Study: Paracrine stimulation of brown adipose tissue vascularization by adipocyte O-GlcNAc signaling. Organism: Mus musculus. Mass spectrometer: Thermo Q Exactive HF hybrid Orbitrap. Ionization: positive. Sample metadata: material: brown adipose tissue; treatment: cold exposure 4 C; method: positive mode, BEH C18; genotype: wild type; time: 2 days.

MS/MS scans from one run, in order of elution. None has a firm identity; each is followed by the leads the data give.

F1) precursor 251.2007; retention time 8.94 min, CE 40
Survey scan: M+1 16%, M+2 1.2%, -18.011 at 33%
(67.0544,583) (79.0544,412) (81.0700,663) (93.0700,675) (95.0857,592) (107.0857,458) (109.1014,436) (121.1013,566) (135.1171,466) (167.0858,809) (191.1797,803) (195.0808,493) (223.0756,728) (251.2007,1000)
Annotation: Composition C16H27O2+; not identified further.
Assigned peaks: 67.0544 = C5H7+ (loss of C11H20O2); 79.0544 = C6H7+ (loss of C10H20O2); 81.0700 = C6H9+ (loss of C10H18O2); 93.0700 = C7H9+ (loss of C9H18O2); 95.0857 = C7H11+ (loss of C9H16O2); 107.0857 = C8H11+ (loss of C8H16O2); 109.1014 = C8H13+ (loss of C8H14O2); 121.1013 = C9H13+ (loss of C7H14O2); 135.1171 = C10H15+ (loss of C6H12O2); 191.1797 = C14H23+ (loss of C2H4O2); 251.2007 = C16H27O2+ (precursor)

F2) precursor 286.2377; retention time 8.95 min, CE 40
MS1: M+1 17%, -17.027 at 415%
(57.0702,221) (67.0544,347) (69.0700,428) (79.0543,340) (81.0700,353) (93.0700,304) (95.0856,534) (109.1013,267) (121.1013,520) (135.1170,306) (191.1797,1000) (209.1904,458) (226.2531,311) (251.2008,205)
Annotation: Best ion formula, uncertain: C16H32NO3+.
Assigned peaks: 57.0702 = C4H9+; 67.0544 = C5H7+; 69.0700 = C5H9+; 79.0543 = C6H7+; 81.0700 = C6H9+; 93.0700 = C7H9+ (loss of C9H23NO3); 95.0856 = C7H11+ (loss of C9H21NO3); 109.1013 = C8H13+ (loss of C8H19NO3); 121.1013 = C9H13+ (loss of C7H19NO3); 135.1170 = C10H15+ (loss of C6H17NO3); 191.1797 = C14H23+ (loss of C2H9NO3); 209.1904 = C14H25O+ (loss of C2H7NO2); 251.2008 = C16H27O2+ (loss of H2O + NH3)

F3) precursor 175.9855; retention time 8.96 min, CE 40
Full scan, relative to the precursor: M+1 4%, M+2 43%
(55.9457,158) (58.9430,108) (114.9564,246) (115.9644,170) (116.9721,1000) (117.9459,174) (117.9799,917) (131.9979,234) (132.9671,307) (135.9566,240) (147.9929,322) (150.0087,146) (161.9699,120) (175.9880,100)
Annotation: Likely inorganic or metal-containing ion.
